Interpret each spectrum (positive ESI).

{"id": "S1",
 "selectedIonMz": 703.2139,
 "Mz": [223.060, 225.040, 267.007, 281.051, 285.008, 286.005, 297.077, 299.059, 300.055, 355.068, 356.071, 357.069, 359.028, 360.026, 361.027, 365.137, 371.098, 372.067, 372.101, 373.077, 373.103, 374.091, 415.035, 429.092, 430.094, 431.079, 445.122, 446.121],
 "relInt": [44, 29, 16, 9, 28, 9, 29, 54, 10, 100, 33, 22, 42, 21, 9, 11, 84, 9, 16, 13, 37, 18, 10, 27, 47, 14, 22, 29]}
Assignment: Reads as siloxane background ion. This scan alone may not settle the call. Eluted at 6.0 min.

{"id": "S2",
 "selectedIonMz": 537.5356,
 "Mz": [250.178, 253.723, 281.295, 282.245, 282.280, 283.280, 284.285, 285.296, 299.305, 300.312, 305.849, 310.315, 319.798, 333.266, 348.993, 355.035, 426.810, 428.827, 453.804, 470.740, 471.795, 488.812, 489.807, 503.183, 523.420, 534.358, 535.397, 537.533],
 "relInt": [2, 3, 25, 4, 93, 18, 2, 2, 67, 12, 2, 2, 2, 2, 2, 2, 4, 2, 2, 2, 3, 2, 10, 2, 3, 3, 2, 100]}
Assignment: [M+H]+ of C34H68N2O2; a weak lead is N-[2-(hexadecanoylamino)ethyl]hexadecanamide, CCCCCCCCCCCCCCCC(=O)NCCNC(=O)CCCCCCCCCCCCCCC or something close to it. This scan alone may not settle the call. Eluted at 6.0 min.
Assigned peaks: 281.295 C18H37N2+; 282.280 C18H36NO+; 299.305 C18H39N2O+; 537.533 precursor
Candidates for C34H68N2O2 [M+H]+, with the chance of each: 62% N-[2-(hexadecanoylamino)ethyl]hexadecanamide, CCCCCCCCCCCCCCCC(=O)NCCNC(=O)CCCCCCCCCCCCCCC; 38% not listed

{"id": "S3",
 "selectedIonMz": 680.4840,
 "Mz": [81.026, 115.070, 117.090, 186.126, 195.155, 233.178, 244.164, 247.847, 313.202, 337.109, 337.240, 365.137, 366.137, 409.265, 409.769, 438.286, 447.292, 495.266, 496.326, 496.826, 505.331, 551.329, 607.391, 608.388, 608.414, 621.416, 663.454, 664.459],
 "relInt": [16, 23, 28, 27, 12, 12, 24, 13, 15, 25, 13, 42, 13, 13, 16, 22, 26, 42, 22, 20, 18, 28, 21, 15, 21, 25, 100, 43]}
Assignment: Ion formula probably C42H67NO4P+. This scan alone may not settle the call. Eluted at 6.4 min.
Assigned peaks: 186.126 C13H16N+; 495.266 C30H40O4P+; 551.329 C34H48O4P+; 607.391 C38H56O4P+ loss of C4H11N; 608.388 C37H55NO4P+ loss of C5H12; 608.414 C38H59NO3P+ loss of C4H8O; 663.454 C42H64O4P+ loss of NH3

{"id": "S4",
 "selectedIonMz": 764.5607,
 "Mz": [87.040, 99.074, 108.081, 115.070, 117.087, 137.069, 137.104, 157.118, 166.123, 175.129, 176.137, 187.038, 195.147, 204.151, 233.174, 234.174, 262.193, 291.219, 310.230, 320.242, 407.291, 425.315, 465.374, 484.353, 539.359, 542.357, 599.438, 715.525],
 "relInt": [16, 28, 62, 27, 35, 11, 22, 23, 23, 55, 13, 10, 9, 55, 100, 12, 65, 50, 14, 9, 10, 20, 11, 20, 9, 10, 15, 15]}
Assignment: Probably HexCer 36:2;O3, C42H79NO9, as [M+Na]+. Another ion of the same compound would help confirm this. Eluted at 6.2 min.
Assigned peaks: 108.081 C7H10N+; 166.123 C10H16NO+; 187.038 C11H7O3+; 233.174 C12H25O4+; 320.242 C16H34NO5+; 465.374 C25H53O7+; 539.359 C30H51O8+

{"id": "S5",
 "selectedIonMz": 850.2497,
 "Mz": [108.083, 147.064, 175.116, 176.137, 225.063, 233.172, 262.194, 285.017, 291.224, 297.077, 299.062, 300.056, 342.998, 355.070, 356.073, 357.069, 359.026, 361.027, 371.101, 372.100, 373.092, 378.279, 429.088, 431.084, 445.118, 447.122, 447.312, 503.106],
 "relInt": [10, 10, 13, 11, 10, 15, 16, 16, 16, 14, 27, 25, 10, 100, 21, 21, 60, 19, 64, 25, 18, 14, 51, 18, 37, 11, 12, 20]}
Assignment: Reads as siloxane background ion. This scan alone may not settle the call. Eluted at 6.8 min.

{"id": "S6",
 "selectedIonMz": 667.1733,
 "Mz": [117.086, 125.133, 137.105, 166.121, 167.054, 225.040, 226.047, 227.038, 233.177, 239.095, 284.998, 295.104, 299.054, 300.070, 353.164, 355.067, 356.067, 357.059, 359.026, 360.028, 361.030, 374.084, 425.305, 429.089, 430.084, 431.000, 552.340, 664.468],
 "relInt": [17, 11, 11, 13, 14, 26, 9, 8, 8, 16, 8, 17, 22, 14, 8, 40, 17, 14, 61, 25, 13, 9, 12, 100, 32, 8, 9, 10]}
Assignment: Reads as siloxane background ion. This scan alone may not settle the call. Eluted at 6.0 min.

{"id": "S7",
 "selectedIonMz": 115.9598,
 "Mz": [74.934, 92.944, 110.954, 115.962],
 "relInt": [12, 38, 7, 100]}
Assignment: Reads as inorganic or metal-containing ion. Eluted at 6.0 min.

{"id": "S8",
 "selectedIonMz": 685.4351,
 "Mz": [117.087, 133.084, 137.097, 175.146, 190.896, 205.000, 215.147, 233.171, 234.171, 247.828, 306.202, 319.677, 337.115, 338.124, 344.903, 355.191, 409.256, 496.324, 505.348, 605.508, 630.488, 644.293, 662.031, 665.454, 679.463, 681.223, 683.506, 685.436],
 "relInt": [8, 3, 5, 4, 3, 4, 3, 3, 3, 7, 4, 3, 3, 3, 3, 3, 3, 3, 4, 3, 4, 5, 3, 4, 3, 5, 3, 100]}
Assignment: The ion is C42H63NaO4P+. Another ion of the same compound would help confirm this. Eluted at 6.3 min.

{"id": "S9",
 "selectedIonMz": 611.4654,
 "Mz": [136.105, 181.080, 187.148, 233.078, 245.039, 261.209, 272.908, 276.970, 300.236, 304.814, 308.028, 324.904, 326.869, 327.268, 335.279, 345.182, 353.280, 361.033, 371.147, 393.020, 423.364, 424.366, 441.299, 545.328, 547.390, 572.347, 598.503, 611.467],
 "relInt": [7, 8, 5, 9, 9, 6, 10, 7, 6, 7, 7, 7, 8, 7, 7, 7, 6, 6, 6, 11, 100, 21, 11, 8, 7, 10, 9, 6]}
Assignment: Ion formula probably C39H63O5+. Eluted at 6.2 min.
Assigned peaks: 187.148 C14H19+; 233.078 C13H13O4+; 327.268 C23H35O+; 335.279 C18H39O5+; 353.280 C25H37O+; 423.364 C30H47O+; 441.299 C28H41O4+; 611.467 precursor

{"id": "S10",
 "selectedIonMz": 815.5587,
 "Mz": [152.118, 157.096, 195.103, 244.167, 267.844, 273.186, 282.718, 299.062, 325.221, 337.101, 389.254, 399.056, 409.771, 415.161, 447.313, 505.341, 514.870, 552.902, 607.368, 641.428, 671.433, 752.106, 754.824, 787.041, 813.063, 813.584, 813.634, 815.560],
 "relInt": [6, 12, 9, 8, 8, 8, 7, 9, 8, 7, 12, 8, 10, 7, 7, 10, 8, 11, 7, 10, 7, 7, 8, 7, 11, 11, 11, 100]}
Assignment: Ion formula probably C46H81NaO8P+. Another ion of the same compound would help confirm this. Eluted at 6.3 min.

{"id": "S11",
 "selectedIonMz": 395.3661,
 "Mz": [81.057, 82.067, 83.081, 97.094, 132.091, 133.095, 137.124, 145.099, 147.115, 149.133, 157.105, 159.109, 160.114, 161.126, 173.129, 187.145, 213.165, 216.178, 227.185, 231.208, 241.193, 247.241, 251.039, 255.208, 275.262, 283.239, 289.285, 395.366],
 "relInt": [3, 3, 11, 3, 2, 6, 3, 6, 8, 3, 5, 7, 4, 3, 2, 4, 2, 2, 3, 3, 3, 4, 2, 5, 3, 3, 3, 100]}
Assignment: Ion formula probably C29H47+. This scan alone may not settle the call. Eluted at 6.0 min.

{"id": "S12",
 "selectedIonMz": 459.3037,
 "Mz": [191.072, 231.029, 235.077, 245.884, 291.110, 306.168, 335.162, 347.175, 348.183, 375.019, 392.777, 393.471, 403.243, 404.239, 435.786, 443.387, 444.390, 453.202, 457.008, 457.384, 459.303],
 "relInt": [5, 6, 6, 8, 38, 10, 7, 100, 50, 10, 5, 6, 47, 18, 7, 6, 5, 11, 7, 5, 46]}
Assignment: Ion formula probably C30H39N2O2+. This scan alone may not settle the call. Eluted at 6.0 min.
Assigned peaks: 291.110 C18H15N2O2+; 347.175 C22H23N2O2+; 459.303 precursor

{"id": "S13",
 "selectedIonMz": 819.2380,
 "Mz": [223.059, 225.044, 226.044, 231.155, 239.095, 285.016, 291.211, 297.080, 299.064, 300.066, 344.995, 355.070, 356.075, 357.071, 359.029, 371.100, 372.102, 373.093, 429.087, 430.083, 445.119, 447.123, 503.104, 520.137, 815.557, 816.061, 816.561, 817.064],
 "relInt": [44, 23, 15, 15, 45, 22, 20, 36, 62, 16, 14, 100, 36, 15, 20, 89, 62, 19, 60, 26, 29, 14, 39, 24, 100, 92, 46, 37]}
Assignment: Reads as siloxane background ion. This scan alone may not settle the call. Eluted at 6.4 min.

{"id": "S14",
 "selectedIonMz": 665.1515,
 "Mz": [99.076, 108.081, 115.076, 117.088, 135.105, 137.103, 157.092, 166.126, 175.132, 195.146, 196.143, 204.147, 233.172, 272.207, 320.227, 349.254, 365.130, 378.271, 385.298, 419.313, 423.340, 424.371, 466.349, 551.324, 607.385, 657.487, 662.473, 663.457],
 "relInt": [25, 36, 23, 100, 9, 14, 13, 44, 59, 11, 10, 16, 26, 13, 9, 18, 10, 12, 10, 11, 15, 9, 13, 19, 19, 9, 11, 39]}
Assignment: By mass alone: 115.076 C6H11O2+, 108.081 C7H10N+. Eluted at 6.1 min.

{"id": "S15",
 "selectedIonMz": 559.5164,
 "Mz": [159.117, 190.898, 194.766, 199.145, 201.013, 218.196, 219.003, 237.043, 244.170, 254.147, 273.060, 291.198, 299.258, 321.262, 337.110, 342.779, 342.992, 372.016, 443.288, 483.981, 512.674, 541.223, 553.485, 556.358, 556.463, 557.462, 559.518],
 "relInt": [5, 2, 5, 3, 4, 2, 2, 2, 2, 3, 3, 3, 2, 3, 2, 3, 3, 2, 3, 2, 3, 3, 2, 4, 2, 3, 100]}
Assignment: Ion formula probably C34H68N2NaO2+. Another ion of the same compound would help confirm this. Eluted at 6.0 min.

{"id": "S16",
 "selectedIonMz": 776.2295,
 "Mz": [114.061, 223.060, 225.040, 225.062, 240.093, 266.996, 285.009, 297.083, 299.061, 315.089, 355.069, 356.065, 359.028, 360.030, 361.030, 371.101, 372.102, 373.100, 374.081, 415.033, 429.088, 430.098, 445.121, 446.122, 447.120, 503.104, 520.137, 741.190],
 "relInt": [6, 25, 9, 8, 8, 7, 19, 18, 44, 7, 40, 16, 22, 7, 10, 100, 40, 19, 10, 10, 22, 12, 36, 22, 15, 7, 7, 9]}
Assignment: Reads as siloxane background ion. This scan alone may not settle the call. Eluted at 6.4 min.

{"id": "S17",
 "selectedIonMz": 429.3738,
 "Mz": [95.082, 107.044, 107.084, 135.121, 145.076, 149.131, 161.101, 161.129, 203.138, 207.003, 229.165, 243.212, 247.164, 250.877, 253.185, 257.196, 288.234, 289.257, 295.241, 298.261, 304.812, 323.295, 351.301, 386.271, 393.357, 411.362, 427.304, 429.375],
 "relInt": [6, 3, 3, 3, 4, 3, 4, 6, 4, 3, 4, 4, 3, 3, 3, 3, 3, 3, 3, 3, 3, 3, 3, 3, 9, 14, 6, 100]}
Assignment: Ion formula probably C29H49O2+. Eluted at 6.1 min.

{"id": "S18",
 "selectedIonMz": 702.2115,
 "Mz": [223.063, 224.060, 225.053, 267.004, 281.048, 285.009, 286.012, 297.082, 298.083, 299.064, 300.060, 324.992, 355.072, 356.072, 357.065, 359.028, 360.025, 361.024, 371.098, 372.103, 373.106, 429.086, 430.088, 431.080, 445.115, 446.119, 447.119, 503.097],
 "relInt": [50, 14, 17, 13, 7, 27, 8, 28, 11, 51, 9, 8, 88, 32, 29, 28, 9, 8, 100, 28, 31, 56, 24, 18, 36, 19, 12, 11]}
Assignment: Reads as siloxane background ion. Eluted at 6.1 min.

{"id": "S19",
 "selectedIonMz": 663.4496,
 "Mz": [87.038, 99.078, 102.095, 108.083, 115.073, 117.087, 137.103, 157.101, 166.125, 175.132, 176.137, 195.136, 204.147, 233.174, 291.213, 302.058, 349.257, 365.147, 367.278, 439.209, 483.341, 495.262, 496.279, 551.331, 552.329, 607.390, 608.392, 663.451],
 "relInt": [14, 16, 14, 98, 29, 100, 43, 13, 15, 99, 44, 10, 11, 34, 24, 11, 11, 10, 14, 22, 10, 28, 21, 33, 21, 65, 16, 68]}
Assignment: The ion is C42H64O4P+. This scan alone may not settle the call. Eluted at 6.3 min.

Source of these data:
Organism or sample type: Homo sapiens
Mass spectrometer: maXis
Study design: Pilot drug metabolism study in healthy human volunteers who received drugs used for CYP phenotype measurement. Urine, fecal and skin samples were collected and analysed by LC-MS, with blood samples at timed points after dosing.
Material: feces
Clinical group: healthy
Project: DrugMetabolism
